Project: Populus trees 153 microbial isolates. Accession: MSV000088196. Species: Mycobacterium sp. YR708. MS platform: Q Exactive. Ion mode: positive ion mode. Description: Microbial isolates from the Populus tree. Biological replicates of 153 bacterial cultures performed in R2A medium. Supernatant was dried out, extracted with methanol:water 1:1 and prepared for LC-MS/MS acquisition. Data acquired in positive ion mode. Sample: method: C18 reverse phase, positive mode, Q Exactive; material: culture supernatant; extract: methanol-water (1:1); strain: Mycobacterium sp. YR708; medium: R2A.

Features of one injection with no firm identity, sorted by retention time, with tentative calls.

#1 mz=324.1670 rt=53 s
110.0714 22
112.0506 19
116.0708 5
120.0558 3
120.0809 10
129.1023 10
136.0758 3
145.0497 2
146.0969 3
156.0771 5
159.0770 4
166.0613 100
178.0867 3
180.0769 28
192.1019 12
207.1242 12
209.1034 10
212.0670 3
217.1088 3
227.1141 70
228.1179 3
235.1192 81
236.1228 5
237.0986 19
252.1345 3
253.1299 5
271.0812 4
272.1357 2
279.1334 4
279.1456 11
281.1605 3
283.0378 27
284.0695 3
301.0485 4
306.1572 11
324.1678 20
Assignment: Tentatively CC(NC(=O)C(Cc1cnc[nH]1)NC(=O)C1CCCN1)C(=O)O or a related isomer (C14H21N5O4, [M+H]+). Class: Polypeptides.
Assigned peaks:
324.1678 C14H22N5O4+ (precursor)
306.1572 C14H20N5O3+ loss of H2O
279.1456 C13H19N4O3+ loss of CH3NO
253.1299 C11H17N4O3+ loss of C3H5NO
237.0986 C10H13N4O3+ loss of C4H9NO
235.1192 C11H15N4O2+ loss of C3H7NO2
227.1141 C9H15N4O3+ loss of C5H7NO
209.1034 C9H13N4O2+
207.1242 C10H15N4O+
192.1019 C11H14NO2+
180.0769 C8H10N3O2+
166.0613 C7H8N3O2+
156.0771 C6H10N3O2+
116.0708 C5H10NO2+
112.0506 C4H6N3O+
110.0714 C5H8N3+
Chance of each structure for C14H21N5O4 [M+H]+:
37% CC(NC(=O)C(Cc1cnc[nH]1)NC(=O)C1CCCN1)C(=O)O
63% none of these

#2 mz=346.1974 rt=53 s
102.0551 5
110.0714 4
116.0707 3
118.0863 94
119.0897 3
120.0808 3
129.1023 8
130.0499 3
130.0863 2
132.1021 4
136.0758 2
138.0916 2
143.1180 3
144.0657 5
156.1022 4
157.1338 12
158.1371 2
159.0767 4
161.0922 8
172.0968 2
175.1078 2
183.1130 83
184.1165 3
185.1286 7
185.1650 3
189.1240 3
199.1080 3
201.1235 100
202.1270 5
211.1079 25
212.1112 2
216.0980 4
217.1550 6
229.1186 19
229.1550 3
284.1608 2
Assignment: Tentatively Glu-Val-Val, CC(C)C(NC(=O)C(NC(=O)C(N)CCC(=O)O)C(C)C)C(=O)O or a related isomer (C15H27N3O6, [M+H]+). Class: Polypeptides.
Assigned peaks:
229.1186 C10H17N2O4+
217.1550 C10H21N2O3+
211.1079 C10H15N2O3+
201.1235 C9H17N2O3+
185.1286 C9H17N2O2+
183.1130 C9H15N2O2+
161.0922 C6H13N2O3+
157.1338 C8H17N2O+
144.0657 C6H10NO3+
132.1021 C6H14NO2+
118.0863 C5H12NO2+
102.0551 C4H8NO2+
Chance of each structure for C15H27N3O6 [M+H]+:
56% Glu-Val-Val, CC(C)C(NC(=O)C(NC(=O)C(N)CCC(=O)O)C(C)C)C(=O)O
44% none of these

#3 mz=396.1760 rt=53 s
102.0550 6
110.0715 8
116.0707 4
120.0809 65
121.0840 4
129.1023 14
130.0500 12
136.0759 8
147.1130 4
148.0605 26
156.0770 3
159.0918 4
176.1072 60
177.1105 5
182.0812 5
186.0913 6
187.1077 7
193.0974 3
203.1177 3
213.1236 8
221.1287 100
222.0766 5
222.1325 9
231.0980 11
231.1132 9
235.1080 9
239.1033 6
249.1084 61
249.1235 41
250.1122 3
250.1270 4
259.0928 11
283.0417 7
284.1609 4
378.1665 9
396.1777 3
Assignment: Tentatively Phe-Thr-Glu, CC(O)C(NC(=O)C(N)Cc1ccccc1)C(=O)NC(CCC(=O)O)C(=O)O or a related isomer (C18H25N3O7, [M+H]+).
Assigned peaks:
396.1777 C18H26N3O7+ (precursor)
378.1665 C18H24N3O6+ loss of H2O
259.0928 C10H15N2O6+
249.1235 C13H17N2O3+
249.1084 C9H17N2O6+
239.1033 C11H15N2O4+
235.1080 C12H15N2O3+
231.1132 C13H15N2O2+
231.0980 C9H15N2O5+
222.0766 C11H12NO4+
221.1287 C12H17N2O2+
213.1236 C10H17N2O3+
187.1077 C8H15N2O3+
186.0913 C12H12NO+
182.0812 C9H12NO3+
176.1072 C11H14NO+
159.0918 C10H11N2+
148.0605 C5H10NO4+
136.0759 C8H10NO+
130.0500 C5H8NO3+
110.0715 C5H8N3+
102.0550 C4H8NO2+
Chance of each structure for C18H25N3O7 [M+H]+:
35% Phe-Thr-Glu, CC(O)C(NC(=O)C(N)Cc1ccccc1)C(=O)NC(CCC(=O)O)C(=O)O
65% none of these

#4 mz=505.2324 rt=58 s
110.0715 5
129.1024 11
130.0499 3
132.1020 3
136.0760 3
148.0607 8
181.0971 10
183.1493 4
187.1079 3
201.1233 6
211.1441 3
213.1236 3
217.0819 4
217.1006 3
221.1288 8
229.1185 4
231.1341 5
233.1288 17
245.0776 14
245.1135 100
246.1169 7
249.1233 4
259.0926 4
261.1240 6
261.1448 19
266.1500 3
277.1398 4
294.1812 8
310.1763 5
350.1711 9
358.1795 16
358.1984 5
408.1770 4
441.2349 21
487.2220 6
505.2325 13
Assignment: Ion C21H37N4O8S+, likely [M+H]+ of C21H36N4O8S; structure open. A better scan would help confirm this.
Assigned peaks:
505.2325 C21H37N4O8S+ (precursor)
487.2220 C21H35N4O7S+ loss of H2O
441.2349 C20H33N4O7+ loss of CH4OS
358.1984 C16H28N3O6+
358.1795 C16H28N3O4S+
350.1711 C17H24N3O5+
310.1763 C15H24N3O4+
294.1812 C15H24N3O3+
277.1398 C11H21N2O6+
261.1448 C11H21N2O5+
261.1240 C14H17N2O3+
249.1233 C13H17N2O3+
245.1135 C10H17N2O5+
245.0776 C9H13N2O6+
233.1288 C13H17N2O2+
231.1341 C10H19N2O4+
221.1288 C12H17N2O2+
217.0819 C8H13N2O5+
201.1233 C9H17N2O3+
183.1493 C10H19N2O+
181.0971 C9H13N2O2+
148.0607 C5H10NO4+
110.0715 C5H8N3+

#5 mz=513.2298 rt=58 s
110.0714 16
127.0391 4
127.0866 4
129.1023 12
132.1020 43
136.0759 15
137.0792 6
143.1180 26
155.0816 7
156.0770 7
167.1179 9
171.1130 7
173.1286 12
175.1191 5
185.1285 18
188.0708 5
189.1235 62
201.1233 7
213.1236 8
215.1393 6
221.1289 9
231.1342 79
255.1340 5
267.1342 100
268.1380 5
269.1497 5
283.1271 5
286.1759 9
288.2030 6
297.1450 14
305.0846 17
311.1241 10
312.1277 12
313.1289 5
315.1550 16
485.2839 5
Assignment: Ion C20H37N2O13+, likely [M+H]+ of C20H36N2O13; structure open.
Assigned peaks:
315.1550 C14H23N2O6+
269.1497 C13H21N2O4+
267.1342 C13H19N2O4+
255.1340 C12H19N2O4+
231.1342 C10H19N2O4+
221.1289 C12H17N2O2+
215.1393 C10H19N2O3+
213.1236 C10H17N2O3+
201.1233 C9H17N2O3+
189.1235 C8H17N2O3+
188.0708 C11H10NO2+
185.1285 C9H17N2O2+
173.1286 C8H17N2O2+
171.1130 C8H15N2O2+
167.1179 C9H15N2O+
155.0816 C7H11N2O2+
143.1180 C7H15N2O+
136.0759 C8H10NO+
132.1020 C6H14NO2+
127.0866 C6H11N2O+
127.0391 C6H7O3+

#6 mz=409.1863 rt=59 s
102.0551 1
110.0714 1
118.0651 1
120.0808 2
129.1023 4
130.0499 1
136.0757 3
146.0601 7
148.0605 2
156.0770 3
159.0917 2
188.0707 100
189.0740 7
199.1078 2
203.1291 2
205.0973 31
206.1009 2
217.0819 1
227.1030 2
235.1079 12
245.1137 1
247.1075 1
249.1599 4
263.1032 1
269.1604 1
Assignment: Ion C22H25N4O4+, likely [M+H]+ of C22H24N4O4; structure open. Class: Carboxylic acids and derivatives.
Assigned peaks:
249.1599 C14H21N2O2+
235.1079 C12H15N2O3+
205.0973 C11H13N2O2+
188.0707 C11H10NO2+
146.0601 C9H8NO+
Chance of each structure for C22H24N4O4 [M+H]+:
33% NCC(=O)NC(Cc1ccccc1)C(=O)NC(Cc1c[nH]c2ccccc12)C(=O)O
9% NC(Cc1ccccc1)C(=O)NCC(=O)NC(Cc1c[nH]c2ccccc12)C(=O)O
58% none of these

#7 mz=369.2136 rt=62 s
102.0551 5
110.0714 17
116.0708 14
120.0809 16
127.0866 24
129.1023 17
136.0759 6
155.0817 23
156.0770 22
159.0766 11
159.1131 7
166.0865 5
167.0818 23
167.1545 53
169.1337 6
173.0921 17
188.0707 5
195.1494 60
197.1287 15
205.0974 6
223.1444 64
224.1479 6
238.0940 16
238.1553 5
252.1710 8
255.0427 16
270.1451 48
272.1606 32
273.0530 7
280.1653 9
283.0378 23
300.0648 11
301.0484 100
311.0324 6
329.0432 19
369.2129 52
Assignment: Ion C17H29N4O5+, likely [M+H]+ of C17H28N4O5; structure open.
Assigned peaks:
369.2129 C17H29N4O5+ (precursor)
280.1653 C14H22N3O3+ loss of C3H7NO2
272.1606 C12H22N3O4+ loss of C5H7NO
270.1451 C12H20N3O4+ loss of C5H9NO
252.1710 C13H22N3O2+
238.1553 C12H20N3O2+
223.1444 C12H19N2O2+
205.0974 C11H13N2O2+
197.1287 C10H17N2O2+
195.1494 C11H19N2O+
188.0707 C11H10NO2+
173.0921 C7H13N2O3+
169.1337 C9H17N2O+
167.1545 C10H19N2+
167.0818 C8H11N2O2+
166.0865 C9H12NO2+
159.1131 C7H15N2O2+
159.0766 C6H11N2O3+
156.0770 C6H10N3O2+
155.0817 C7H11N2O2+
136.0759 C8H10NO+
127.0866 C6H11N2O+
116.0708 C5H10NO2+
110.0714 C5H8N3+
102.0551 C4H8NO2+

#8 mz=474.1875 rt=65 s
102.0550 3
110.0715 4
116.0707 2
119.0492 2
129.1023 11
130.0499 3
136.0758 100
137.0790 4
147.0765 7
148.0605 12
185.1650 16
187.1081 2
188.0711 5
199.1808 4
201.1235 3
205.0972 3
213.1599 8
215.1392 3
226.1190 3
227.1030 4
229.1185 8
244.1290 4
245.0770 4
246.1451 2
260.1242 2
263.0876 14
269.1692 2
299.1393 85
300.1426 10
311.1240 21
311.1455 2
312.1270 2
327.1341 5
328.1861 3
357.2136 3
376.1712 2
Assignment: Tentatively Tyr-Tyr-Glu, NC(Cc1ccc(O)cc1)C(=O)NC(Cc1ccc(O)cc1)C(=O)NC(CCC(=O)O)C(=O)O or a related isomer (C23H27N3O8, [M+H]+).
Assigned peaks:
327.1341 C18H19N2O4+
311.1240 C14H19N2O6+
299.1393 C17H19N2O3+
263.0876 C9H15N2O7+
229.1185 C10H17N2O4+
213.1599 C11H21N2O2+
188.0711 C11H10NO2+
185.1650 C10H21N2O+
148.0605 C5H10NO4+
147.0765 C5H11N2O3+
136.0758 C8H10NO+
Chance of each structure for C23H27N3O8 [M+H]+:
53% Tyr-Tyr-Glu, NC(Cc1ccc(O)cc1)C(=O)NC(Cc1ccc(O)cc1)C(=O)NC(CCC(=O)O)C(=O)O
47% none of these

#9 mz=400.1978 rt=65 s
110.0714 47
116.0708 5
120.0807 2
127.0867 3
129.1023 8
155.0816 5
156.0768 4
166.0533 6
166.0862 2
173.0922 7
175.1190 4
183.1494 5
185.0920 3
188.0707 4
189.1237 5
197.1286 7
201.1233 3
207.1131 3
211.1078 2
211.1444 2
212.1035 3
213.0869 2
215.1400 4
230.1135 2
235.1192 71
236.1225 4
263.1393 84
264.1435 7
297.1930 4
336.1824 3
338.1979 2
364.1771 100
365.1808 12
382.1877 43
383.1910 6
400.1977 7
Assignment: Tentatively NC(Cc1cnc[nH]1)C(=O)N1CCCC1C(=O)NC(Cc1ccccc1)C(=O)O or a related isomer (C20H25N5O4, [M+H]+). Class: Polypeptides.
Assigned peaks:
400.1977 C20H26N5O4+ (precursor)
382.1877 C20H24N5O3+ loss of H2O
364.1771 C20H22N5O2+ loss of 2 H2O
263.1393 C14H19N2O3+
235.1192 C11H15N4O2+
197.1286 C10H17N2O2+
189.1237 C8H17N2O3+
188.0707 C11H10NO2+
183.1494 C10H19N2O+
175.1190 C6H15N4O2+
173.0922 C7H13N2O3+
155.0816 C7H11N2O2+
116.0708 C5H10NO2+
110.0714 C5H8N3+
Chance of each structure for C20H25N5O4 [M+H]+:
63% NC(Cc1cnc[nH]1)C(=O)N1CCCC1C(=O)NC(Cc1ccccc1)C(=O)O
37% none of these

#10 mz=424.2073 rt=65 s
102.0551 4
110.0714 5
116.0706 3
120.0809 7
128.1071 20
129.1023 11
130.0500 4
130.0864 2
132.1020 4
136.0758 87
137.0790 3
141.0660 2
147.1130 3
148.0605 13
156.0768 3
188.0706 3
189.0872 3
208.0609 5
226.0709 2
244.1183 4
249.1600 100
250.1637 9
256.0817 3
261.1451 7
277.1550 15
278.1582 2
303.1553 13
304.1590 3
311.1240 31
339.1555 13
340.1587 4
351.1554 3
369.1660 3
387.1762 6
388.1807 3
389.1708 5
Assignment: Tentatively Leu-Tyr-Glu, CC(C)CC(N)C(=O)NC(Cc1ccc(O)cc1)C(=O)NC(CCC(=O)O)C(=O)O or a related isomer (C20H29N3O7, [M+H]+). Class: Polypeptides.
Assigned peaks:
389.1708 C20H25N2O6+ loss of H2O + NH3
339.1555 C16H23N2O6+ loss of C4H7NO
311.1240 C14H19N2O6+
303.1553 C13H23N2O6+
277.1550 C15H21N2O3+
261.1451 C11H21N2O5+
249.1600 C14H21N2O2+
244.1183 C11H18NO5+
208.0609 C10H10NO4+
148.0605 C5H10NO4+
136.0758 C8H10NO+
130.0500 C5H8NO3+
128.1071 C7H14NO+
110.0714 C5H8N3+
102.0551 C4H8NO2+
Chance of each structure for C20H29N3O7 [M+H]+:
10% Tyr-Leu-Glu, CC(C)CC(NC(=O)C(N)Cc1ccc(O)cc1)C(=O)NC(CCC(=O)O)C(=O)O
4% Leu-Tyr-Glu, CC(C)CC(N)C(=O)NC(Cc1ccc(O)cc1)C(=O)NC(CCC(=O)O)C(=O)O
86% none of these

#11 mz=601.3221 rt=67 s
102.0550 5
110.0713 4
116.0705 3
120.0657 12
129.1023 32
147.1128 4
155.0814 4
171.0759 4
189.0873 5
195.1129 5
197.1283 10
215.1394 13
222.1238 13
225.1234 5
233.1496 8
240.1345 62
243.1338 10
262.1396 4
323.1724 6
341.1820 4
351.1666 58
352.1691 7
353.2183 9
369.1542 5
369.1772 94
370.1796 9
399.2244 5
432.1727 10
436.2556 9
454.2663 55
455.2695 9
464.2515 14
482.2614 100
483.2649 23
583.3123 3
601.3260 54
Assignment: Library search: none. No confident formula. By mass alone: 102.0550 C4H8NO2+.

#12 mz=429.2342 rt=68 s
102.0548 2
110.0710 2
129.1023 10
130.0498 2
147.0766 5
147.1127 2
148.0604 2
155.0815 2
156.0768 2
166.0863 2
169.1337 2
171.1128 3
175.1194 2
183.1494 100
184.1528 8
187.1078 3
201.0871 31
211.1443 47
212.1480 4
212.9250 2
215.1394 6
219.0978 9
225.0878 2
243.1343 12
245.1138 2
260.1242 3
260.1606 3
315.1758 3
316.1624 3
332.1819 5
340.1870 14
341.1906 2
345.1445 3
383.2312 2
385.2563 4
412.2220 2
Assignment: Ion C19H33N4O7+, likely [M+H]+ of C19H32N4O7; structure open.
Assigned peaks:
340.1870 C16H26N3O5+ loss of C3H7NO2
332.1819 C14H26N3O6+ loss of C5H7NO
243.1343 C11H19N2O4+
219.0978 C8H15N2O5+
215.1394 C10H19N2O3+
211.1443 C11H19N2O2+
201.0871 C8H13N2O4+
183.1494 C10H19N2O+
147.0766 C5H11N2O3+

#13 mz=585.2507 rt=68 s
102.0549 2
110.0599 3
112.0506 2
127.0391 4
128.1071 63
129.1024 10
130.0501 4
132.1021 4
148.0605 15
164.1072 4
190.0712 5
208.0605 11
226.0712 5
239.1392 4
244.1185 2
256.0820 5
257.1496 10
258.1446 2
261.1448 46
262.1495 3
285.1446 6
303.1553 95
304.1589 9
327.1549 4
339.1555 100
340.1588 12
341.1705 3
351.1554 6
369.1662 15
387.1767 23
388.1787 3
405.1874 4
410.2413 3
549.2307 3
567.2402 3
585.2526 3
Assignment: Ion C23H41N2O15+, likely [M+H]+ of C23H40N2O15; structure open. A better scan would help confirm this.
Assigned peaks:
585.2526 C23H41N2O15+ (precursor)
405.1874 C17H29N2O9+
387.1767 C17H27N2O8+
327.1549 C15H23N2O6+
303.1553 C13H23N2O6+
285.1446 C13H21N2O5+
261.1448 C11H21N2O5+
257.1496 C12H21N2O4+
256.0820 C11H14NO6+
239.1392 C12H19N2O3+
226.0712 C10H12NO5+
208.0605 C10H10NO4+
190.0712 C7H12NO5+
164.1072 C10H14NO+
148.0605 C5H10NO4+
128.1071 C7H14NO+
127.0391 C6H7O3+

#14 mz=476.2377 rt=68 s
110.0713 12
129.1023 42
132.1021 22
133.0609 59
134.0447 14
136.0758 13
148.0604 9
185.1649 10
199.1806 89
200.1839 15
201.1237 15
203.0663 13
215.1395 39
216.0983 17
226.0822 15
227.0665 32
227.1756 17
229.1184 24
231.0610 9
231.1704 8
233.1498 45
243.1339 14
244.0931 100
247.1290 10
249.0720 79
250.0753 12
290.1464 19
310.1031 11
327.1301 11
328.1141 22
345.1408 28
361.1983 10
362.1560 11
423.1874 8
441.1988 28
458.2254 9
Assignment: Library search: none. Formula candidates: C24H34N3O7+, score 0.10; C22H35N3NaO7+, score 0.08. By mass alone: 136.0758 C8H10NO+, 132.1021 C6H14NO2+, 110.0713 C5H8N3+.

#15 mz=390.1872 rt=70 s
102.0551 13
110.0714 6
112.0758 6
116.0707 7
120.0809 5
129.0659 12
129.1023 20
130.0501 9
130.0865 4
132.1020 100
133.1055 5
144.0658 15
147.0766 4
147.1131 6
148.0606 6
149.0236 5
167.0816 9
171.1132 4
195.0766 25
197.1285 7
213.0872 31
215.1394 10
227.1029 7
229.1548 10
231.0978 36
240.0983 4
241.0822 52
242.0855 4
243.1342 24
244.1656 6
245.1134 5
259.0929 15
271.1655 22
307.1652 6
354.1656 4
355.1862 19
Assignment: Tentatively Glu-Ile-Glu, CCC(C)C(NC(=O)C(N)CCC(=O)O)C(=O)NC(CCC(=O)O)C(=O)O or a related isomer (C16H27N3O8, [M+H]+).
Assigned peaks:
271.1655 C13H23N2O4+
259.0929 C10H15N2O6+
245.1134 C10H17N2O5+
244.1656 C11H22N3O3+
243.1342 C11H19N2O4+
241.0822 C10H13N2O5+
240.0983 C10H14N3O4+
231.0978 C9H15N2O5+
229.1548 C11H21N2O3+
227.1029 C10H15N2O4+
215.1394 C10H19N2O3+
213.0872 C9H13N2O4+
197.1285 C10H17N2O2+
195.0766 C9H11N2O3+
171.1132 C8H15N2O2+
167.0816 C8H11N2O2+
149.0236 C8H5O3+
148.0606 C5H10NO4+
147.1131 C6H15N2O2+
147.0766 C5H11N2O3+
144.0658 C6H10NO3+
132.1020 C6H14NO2+
130.0501 C5H8NO3+
129.0659 C5H9N2O2+
116.0707 C5H10NO2+
112.0758 C6H10NO+
110.0714 C5H8N3+
102.0551 C4H8NO2+

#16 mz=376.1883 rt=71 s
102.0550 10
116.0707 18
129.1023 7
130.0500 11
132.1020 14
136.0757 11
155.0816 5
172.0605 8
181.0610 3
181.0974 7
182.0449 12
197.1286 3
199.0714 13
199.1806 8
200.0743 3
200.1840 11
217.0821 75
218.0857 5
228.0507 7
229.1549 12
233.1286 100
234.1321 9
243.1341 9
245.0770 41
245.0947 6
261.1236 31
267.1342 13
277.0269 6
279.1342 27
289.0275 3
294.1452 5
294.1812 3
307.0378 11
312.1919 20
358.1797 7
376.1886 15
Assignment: Ion formula probably C19H26N3O5+. A better scan would help confirm this.
Assigned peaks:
376.1886 C19H26N3O5+ (precursor)
294.1452 C14H20N3O4+ loss of C5H6O
279.1342 C14H19N2O4+ loss of C5H7NO
267.1342 C13H19N2O4+
261.1236 C14H17N2O3+
243.1341 C11H19N2O4+
233.1286 C13H17N2O2+
229.1549 C11H21N2O3+
217.0821 C8H13N2O5+
199.0714 C8H11N2O4+
182.0449 C8H8NO4+
181.0974 C9H13N2O2+
172.0605 C7H10NO4+
155.0816 C7H11N2O2+
136.0757 C8H10NO+
132.1020 C6H14NO2+
130.0500 C5H8NO3+
116.0707 C5H10NO2+
102.0550 C4H8NO2+
